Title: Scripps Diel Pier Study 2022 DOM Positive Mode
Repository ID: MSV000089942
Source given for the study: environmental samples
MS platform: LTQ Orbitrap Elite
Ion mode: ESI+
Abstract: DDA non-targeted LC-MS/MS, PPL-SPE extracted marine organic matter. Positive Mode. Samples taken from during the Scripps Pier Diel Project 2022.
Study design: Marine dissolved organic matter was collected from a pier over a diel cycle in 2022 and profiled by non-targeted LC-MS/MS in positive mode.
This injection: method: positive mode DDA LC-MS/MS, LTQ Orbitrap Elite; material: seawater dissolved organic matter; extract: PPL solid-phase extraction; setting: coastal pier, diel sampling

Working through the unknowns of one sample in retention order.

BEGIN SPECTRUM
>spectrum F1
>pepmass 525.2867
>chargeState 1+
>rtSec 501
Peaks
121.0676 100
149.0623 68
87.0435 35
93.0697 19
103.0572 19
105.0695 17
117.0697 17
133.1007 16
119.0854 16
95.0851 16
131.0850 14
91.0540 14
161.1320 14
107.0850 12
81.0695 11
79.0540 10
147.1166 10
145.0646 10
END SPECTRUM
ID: Tentative formulas, best first: C28H45O7S+, score 0.74. The first would be C28H44O7S as [M+H]+. Assuming C28H45O7S+: assigned ions: 161.1320 C12H17+, 149.0623 C6H13O2S+, 147.1166 C11H15+, 145.0646 C10H9O+, 133.1007 C10H13+, 131.0850 C10H11+, 121.0676 C5H13OS+, 119.0854 C9H11+, 117.0697 C9H9+, 107.0850 C8H11+, 105.0695 C8H9+, 103.0572 C5H11S+, 95.0851 C7H11+, 93.0697 C7H9+, 91.0540 C7H7+, 87.0435 C4H7O2+, 81.0695 C6H9+, 79.0540 C6H7+.

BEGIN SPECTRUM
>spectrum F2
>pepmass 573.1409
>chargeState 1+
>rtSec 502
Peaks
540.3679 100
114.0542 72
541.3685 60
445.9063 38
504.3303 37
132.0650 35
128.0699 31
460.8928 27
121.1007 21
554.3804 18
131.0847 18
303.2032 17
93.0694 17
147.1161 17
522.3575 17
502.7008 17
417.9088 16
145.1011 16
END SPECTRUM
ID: Low-mass fragments fit 147.1161 C11H15+, 145.1011 C11H13+, 132.0650 C5H10NO3+, 131.0847 C10H11+, 121.1007 C9H13+, 114.0542 C5H8NO2+, 93.0694 C7H9+.

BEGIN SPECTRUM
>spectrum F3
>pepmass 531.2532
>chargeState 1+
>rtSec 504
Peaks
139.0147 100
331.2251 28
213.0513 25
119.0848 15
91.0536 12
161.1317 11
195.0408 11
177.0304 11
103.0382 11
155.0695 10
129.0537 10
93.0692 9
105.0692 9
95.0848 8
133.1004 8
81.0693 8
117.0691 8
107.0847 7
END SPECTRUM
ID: Low-mass fragments fit 161.1317 C12H17+, 155.0695 C8H11O3+, 133.1004 C10H13+, 119.0848 C9H11+, 117.0691 C9H9+, 107.0847 C8H11+, 105.0692 C8H9+, 103.0382 C4H7O3+, 95.0848 C7H11+, 93.0692 C7H9+, 91.0536 C7H7+, 81.0693 C6H9+. Tentative formulas, best first: C27H40NaO9+, score 0.12.

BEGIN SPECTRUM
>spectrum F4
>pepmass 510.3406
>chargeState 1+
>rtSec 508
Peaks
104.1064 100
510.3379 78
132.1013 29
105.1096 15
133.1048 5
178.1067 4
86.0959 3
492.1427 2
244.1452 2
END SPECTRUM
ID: Likely LDGCC 18:4, CCC=CCC=CCC=CCC=CCCCCC(=O)OCC(O)COC(OCC[N+](C)(C)C)C(=O)[O-] or a close isomer (C28H47NO7, [M+H]+). Likely class: Fatty Acyls.
Assigned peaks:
- 104.1064 C5H14NO+
- 132.1013 C6H14NO2+
- 178.1067 C7H16NO4+
- 510.3379 precursor
Candidates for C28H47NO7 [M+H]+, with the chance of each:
- 77% LDGCC 18:4, CCC=CCC=CCC=CCC=CCCCCC(=O)OCC(O)COC(OCC[N+](C)(C)C)C(=O)[O-]
- 23% other

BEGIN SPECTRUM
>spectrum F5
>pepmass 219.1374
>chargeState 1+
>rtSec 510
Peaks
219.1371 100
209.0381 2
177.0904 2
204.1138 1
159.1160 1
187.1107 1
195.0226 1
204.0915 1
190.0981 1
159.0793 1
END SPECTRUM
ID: The ion is C14H19O2+.
Assigned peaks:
- 159.0793 C11H11O+
- 159.1160 C12H15+
- 177.0904 C11H13O2+
- 187.1107 C13H15O+
- 190.0981 C12H14O2+•
- 204.1138 C13H16O2+•
- 219.1371 precursor

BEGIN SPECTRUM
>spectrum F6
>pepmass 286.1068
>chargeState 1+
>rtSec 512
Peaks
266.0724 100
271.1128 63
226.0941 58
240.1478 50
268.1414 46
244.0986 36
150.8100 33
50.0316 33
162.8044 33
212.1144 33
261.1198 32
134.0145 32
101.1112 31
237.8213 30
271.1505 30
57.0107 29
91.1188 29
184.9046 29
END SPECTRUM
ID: The ion is C16H16NO4+. This scan alone may not settle the call.

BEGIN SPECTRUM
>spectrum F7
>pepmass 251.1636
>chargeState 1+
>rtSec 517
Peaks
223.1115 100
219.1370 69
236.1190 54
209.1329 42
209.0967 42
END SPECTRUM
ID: Best ion formula, uncertain: C15H23O3+.

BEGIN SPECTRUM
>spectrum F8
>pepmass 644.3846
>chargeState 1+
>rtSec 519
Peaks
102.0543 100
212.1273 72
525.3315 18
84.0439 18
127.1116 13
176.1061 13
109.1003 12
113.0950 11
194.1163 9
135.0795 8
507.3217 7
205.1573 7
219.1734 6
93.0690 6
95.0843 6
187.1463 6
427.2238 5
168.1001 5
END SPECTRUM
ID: Low-mass fragments fit 127.1116 C8H15O+, 109.1003 C8H13+, 102.0543 C4H8NO2+, 93.0690 C7H9+, 84.0439 C4H6NO+. Often a marker: 84.0439 (glutamate or glutamine fragment); isomers are possible.

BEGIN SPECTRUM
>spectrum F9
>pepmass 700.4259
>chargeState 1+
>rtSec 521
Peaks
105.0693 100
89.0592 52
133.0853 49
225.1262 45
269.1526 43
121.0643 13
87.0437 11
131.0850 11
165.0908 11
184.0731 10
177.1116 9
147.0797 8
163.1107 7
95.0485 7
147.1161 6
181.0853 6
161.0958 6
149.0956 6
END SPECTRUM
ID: C36H62NO12+; most likely C36H58O12 as [M+NH4]+. No structure assigned.
Assigned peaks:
- 87.0437 C4H7O2+
- 89.0592 C4H9O2+
- 95.0485 C6H7O+
- 105.0693 C8H9+
- 121.0643 C8H9O+
- 131.0850 C10H11+
- 133.0853 C6H13O3+
- 147.0797 C10H11O+
- 147.1161 C11H15+
- 149.0956 C10H13O+
- 161.0958 C11H13O+
- 163.1107 C11H15O+
- 165.0908 C10H13O2+
- 177.1116 C8H17O4+
- 181.0853 C10H13O3+
- 225.1262 C16H17O+
- 269.1526 C18H21O2+
Candidates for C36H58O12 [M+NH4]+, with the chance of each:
- 9% CC(c1ccccc1)c1ccc(OCCOCCOCCOCCOCCOCCOCCOCCOCCOCCOCCO)cc1 (in silico)
- 4% OCCOCCOCCOCCOCCOCCOCCOCCOCCOCCOCCOc1ccc(CCc2ccccc2)cc1 (in silico)
- 87% other

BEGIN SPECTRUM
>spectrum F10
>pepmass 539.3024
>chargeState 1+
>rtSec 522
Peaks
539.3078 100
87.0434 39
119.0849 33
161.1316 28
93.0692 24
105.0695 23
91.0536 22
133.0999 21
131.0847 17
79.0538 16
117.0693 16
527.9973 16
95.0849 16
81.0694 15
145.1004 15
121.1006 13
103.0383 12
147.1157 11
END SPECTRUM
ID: Low-mass fragments fit 161.1316 C12H17+, 147.1157 C11H15+, 145.1004 C11H13+, 133.0999 C10H13+, 131.0847 C10H11+, 121.1006 C9H13+, 119.0849 C9H11+, 117.0693 C9H9+, 105.0695 C8H9+, 103.0383 C4H7O3+, 95.0849 C7H11+, 93.0692 C7H9+, 91.0536 C7H7+, 87.0434 C4H7O2+, 81.0694 C6H9+, 79.0538 C6H7+. Often a marker: 91.0536 (benzyl or tropylium); isomers are possible.

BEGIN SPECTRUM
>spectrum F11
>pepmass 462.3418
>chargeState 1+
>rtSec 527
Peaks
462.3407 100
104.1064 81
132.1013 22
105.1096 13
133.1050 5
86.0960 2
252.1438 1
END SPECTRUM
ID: Likely LDGCC 14:0, CCCCCCCCCCCCCC(=O)OCC(O)COC(OCC[N+](C)(C)C)C(=O)[O-] or a close isomer (C24H47NO7, [M+H]+). This scan alone may not settle the call.
Assigned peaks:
- 104.1064 C5H14NO+
- 132.1013 C6H14NO2+
- 462.3407 precursor
Candidates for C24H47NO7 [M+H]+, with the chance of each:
- 13% LDGCC 14:0, CCCCCCCCCCCCCC(=O)OCC(O)COC(OCC[N+](C)(C)C)C(=O)[O-]
- 87% other

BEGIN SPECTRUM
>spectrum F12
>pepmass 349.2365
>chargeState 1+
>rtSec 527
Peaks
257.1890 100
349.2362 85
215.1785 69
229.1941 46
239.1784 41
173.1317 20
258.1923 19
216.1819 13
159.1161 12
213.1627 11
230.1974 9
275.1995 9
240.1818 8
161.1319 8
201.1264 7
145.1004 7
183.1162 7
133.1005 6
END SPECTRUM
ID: C21H33O4+; most likely C21H32O4 as [M+H]+. No structure assigned.
Assigned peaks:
- 133.1005 C10H13+
- 145.1004 C11H13+
- 159.1161 C12H15+
- 161.1319 C12H17+
- 173.1317 C13H17+
- 183.1162 C14H15+
- 201.1264 C14H17O+
- 213.1627 C16H21+
- 215.1785 C16H23+
- 229.1941 C17H25+
- 239.1784 C18H23+
- 257.1890 C18H25O+
- 275.1995 C18H27O2+
- 349.2362 precursor

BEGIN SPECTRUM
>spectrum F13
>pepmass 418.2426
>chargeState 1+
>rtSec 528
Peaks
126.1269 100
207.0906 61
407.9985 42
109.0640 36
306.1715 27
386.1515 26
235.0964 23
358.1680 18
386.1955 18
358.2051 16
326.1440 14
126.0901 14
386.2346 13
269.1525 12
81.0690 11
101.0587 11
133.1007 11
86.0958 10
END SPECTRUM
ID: Low-mass fragments fit 133.1007 C10H13+, 126.1269 C8H16N+, 86.0958 C5H12N+, 81.0690 C6H9+.

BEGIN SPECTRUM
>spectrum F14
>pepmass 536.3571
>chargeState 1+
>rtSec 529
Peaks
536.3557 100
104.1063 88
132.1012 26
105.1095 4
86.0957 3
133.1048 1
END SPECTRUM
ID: Tentative formulas, best first: C30H50NO7+, score 0.72. The first would be C30H49NO7 as [M+H]+. Assuming C30H50NO7+: fragments: 132.1012 C6H14NO2+, 104.1063 C5H14NO+.

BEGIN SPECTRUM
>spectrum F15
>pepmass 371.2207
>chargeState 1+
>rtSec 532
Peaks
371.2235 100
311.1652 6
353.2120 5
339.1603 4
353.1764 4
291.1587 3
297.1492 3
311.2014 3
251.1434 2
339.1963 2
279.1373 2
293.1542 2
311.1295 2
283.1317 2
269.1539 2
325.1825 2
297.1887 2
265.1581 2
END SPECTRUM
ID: Unknown.

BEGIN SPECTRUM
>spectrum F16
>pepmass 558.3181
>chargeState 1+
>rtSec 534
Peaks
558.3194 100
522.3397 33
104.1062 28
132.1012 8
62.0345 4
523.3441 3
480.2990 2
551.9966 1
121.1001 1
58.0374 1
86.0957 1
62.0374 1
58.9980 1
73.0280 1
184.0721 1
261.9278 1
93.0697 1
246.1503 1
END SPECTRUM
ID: Precursor loses HCl to 522.3397. Low-mass fragments fit 132.1012 C6H14NO2+, 104.1062 C5H14NO+. Often a marker: 104.1062 (choline); isomers are possible.

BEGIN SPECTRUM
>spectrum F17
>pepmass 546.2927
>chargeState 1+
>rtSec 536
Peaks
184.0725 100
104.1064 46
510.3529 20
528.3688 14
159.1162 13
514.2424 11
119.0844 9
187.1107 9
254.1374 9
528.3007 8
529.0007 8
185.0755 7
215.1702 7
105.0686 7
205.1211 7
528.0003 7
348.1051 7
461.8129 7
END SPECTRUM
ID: Low-mass fragments fit 159.1162 C12H15+, 119.0844 C9H11+, 104.1064 C5H14NO+. Often a marker: 104.1064 (choline); isomers are possible.

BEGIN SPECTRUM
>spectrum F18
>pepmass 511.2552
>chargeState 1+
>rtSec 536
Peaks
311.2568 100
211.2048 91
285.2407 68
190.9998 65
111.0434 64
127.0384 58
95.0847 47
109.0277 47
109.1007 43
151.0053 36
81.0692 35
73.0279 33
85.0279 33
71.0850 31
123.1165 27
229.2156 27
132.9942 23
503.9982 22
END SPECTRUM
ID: Probably SQMG 14:0, C23H44O11S, as [M+H-H2O]+.
Assigned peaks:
- 71.0850 C5H11+
- 73.0279 C3H5O2+
- 81.0692 C6H9+
- 85.0279 C4H5O2+
- 95.0847 C7H11+
- 109.0277 C6H5O2+
- 109.1007 C8H13+
- 111.0434 C6H7O2+
- 123.1165 C9H15+
- 127.0384 C6H7O3+
- 132.9942 C4H5O3S+
- 151.0053 C4H7O4S+
- 190.9998 C6H7O5S+
- 211.2048 C14H27O+
- 229.2156 C14H29O2+
- 285.2407 C17H33O3+
- 311.2568 C19H35O3+

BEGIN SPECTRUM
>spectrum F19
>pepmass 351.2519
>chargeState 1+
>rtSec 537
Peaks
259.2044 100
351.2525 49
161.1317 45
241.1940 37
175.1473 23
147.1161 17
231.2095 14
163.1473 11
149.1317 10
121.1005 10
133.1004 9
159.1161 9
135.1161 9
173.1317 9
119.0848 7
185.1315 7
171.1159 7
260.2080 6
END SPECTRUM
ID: Probably MG 18:4, C21H34O4, as [M+H]+.
Assigned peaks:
- 119.0848 C9H11+
- 121.1005 C9H13+
- 133.1004 C10H13+
- 135.1161 C10H15+
- 147.1161 C11H15+
- 149.1317 C11H17+
- 159.1161 C12H15+
- 161.1317 C12H17+
- 163.1473 C12H19+
- 171.1159 C13H15+
- 173.1317 C13H17+
- 175.1473 C13H19+
- 185.1315 C14H17+
- 231.2095 C17H27+
- 241.1940 C18H25+
- 259.2044 C18H27O+
- 351.2525 precursor

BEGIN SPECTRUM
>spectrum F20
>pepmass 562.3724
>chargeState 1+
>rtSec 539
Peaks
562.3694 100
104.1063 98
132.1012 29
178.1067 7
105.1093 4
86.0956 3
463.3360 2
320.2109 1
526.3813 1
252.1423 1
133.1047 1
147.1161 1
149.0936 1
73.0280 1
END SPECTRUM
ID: Tentatively LDGCC 22:6, CCC=CCC=CCC=CCC=CCC=CCC=CCCC(=O)OCC(O)COC(OCC[N+](C)(C)C)C(=O)[O-] or a related isomer (C32H51NO7, [M+H]+).
Assigned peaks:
- 104.1063 C5H14NO+
- 132.1012 C6H14NO2+
- 178.1067 C7H16NO4+
- 562.3694 precursor
Candidates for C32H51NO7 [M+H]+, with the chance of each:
- 65% LDGCC 22:6, CCC=CCC=CCC=CCC=CCC=CCC=CCCC(=O)OCC(O)COC(OCC[N+](C)(C)C)C(=O)[O-]
- 3% CCC=CCC=CCC=CCC=CCC=CCC=CCCC(=O)OC(CO)COC(OCC[N+](C)(C)C)C(=O)[O-] (in silico)
- 32% other

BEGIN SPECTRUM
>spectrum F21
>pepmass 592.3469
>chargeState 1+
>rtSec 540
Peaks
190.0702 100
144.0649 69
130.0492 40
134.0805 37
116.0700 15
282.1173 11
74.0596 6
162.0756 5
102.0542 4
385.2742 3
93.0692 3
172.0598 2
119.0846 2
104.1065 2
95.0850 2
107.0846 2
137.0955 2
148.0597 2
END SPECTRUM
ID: Tentative formulas, best first: C32H50NO9+, score 0.79. Assuming C32H50NO9+: fragments: 282.1173 C10H20NO8+, 190.0702 C7H12NO5+, 162.0756 C6H12NO4+.

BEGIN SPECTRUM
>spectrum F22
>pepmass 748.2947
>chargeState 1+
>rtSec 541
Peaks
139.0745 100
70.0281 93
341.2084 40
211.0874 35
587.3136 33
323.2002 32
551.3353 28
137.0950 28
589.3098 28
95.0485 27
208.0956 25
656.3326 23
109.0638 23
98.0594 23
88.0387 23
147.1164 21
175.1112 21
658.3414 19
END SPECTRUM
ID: Low-mass fragments fit 147.1164 C11H15+, 88.0387 C3H6NO2+, 70.0281 C3H4NO+.

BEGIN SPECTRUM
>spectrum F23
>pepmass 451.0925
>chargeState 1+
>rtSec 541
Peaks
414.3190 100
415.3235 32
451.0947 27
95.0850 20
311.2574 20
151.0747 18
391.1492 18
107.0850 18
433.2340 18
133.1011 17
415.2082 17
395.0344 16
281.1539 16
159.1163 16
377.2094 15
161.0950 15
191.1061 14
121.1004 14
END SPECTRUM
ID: Low-mass fragments fit 159.1163 C12H15+, 133.1011 C10H13+, 121.1004 C9H13+, 107.0850 C8H11+, 95.0850 C7H11+.

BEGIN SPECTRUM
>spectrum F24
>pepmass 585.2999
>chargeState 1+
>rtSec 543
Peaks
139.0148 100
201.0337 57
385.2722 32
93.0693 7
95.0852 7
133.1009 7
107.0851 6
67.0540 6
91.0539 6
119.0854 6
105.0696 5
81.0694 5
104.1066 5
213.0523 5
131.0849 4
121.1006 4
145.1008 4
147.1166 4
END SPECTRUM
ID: Low-mass fragments fit 133.1009 C10H13+, 119.0854 C9H11+, 107.0851 C8H11+, 105.0696 C8H9+, 95.0852 C7H11+, 93.0693 C7H9+, 91.0539 C7H7+, 67.0540 C5H7+.

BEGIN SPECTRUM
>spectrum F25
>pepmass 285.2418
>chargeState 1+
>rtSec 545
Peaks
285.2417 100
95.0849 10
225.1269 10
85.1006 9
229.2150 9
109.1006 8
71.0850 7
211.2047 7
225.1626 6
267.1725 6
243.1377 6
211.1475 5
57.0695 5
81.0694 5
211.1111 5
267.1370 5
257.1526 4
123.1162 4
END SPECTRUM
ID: The ion is C17H33O3+. This scan alone may not settle the call.
